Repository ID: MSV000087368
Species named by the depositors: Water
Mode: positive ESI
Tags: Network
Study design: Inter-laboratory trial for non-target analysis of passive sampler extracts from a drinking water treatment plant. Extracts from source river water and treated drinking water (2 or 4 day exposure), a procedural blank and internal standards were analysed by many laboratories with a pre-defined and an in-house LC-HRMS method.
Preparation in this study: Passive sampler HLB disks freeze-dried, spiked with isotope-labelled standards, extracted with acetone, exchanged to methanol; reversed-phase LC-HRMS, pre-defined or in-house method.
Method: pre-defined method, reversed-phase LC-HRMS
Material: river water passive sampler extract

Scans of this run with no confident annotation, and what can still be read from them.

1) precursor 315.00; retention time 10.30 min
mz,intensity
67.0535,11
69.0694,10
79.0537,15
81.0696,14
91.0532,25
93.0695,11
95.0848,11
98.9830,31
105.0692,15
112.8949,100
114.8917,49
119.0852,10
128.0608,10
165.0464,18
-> Reads as inorganic or metal-containing ion. A better scan would help confirm this. (p = 0.78)

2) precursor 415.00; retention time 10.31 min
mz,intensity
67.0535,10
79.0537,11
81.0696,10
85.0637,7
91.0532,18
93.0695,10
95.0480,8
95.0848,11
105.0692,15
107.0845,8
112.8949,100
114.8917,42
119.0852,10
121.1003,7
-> Small ions: 119.0852 C9H11+, 93.0695 C7H9+, 81.0696 C6H9+.

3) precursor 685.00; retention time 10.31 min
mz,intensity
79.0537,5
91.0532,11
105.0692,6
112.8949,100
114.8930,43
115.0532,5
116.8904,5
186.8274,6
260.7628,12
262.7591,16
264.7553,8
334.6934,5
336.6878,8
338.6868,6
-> Reads as inorganic or metal-containing ion. (p = 0.80)

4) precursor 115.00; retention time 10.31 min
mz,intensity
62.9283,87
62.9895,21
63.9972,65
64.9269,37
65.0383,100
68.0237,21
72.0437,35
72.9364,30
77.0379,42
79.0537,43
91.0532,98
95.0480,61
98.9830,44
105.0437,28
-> Unknown.

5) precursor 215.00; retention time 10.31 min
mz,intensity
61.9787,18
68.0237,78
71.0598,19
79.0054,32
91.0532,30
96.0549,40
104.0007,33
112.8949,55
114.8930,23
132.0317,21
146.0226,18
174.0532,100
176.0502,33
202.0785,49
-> No annotation.

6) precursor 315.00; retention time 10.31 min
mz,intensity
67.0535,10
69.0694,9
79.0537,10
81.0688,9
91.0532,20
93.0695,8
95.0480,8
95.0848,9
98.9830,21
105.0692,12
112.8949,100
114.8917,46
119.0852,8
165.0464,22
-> Reads as inorganic or metal-containing ion. A better scan would help confirm this. (p = 0.78)

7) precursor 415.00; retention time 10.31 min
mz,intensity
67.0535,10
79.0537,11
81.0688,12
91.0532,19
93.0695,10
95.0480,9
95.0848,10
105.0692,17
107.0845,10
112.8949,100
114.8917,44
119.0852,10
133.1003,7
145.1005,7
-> Small ions: 119.0852 C9H11+, 93.0695 C7H9+.

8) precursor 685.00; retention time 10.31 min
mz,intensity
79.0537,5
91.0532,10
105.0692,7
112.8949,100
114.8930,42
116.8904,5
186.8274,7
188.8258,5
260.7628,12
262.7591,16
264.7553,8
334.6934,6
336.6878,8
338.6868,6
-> Reads as inorganic or metal-containing ion. (p = 0.80)

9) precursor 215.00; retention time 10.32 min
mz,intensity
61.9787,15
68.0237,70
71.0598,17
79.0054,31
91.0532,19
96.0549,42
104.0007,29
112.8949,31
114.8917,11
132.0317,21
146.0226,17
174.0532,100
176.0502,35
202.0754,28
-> No annotation.

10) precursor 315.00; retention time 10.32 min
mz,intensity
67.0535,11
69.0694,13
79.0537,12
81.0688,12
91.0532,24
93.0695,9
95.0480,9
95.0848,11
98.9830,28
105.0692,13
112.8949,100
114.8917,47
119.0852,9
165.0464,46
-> Reads as inorganic or metal-containing ion. A better scan would help confirm this. (p = 0.78)

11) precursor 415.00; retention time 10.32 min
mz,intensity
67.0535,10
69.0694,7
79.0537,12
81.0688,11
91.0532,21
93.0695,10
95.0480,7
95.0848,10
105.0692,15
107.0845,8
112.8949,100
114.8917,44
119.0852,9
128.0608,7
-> Small ions: 119.0852 C9H11+, 93.0695 C7H9+.

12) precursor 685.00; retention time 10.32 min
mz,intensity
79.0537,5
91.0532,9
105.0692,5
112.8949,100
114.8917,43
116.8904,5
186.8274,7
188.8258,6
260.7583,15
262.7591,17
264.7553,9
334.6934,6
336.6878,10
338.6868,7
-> Reads as inorganic or metal-containing ion. (p = 0.80)

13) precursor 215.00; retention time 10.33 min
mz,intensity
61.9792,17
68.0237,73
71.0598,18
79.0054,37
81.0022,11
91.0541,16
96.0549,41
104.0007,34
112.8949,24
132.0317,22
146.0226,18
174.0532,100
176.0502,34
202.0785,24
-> Small ions: 91.0541 C7H7+. Often a marker: 91.0541 (benzyl or tropylium); isomers are possible.

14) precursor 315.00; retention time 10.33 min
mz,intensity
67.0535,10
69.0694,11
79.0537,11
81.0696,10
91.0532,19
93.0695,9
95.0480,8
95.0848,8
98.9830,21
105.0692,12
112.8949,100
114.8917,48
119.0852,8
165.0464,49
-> Reads as inorganic or metal-containing ion. A better scan would help confirm this. (p = 0.78)

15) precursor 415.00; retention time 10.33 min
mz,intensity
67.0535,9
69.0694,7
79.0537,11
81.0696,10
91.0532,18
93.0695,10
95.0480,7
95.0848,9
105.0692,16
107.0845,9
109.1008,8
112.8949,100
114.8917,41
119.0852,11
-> Small ions: 119.0852 C9H11+, 109.1008 C8H13+, 93.0695 C7H9+, 81.0696 C6H9+.
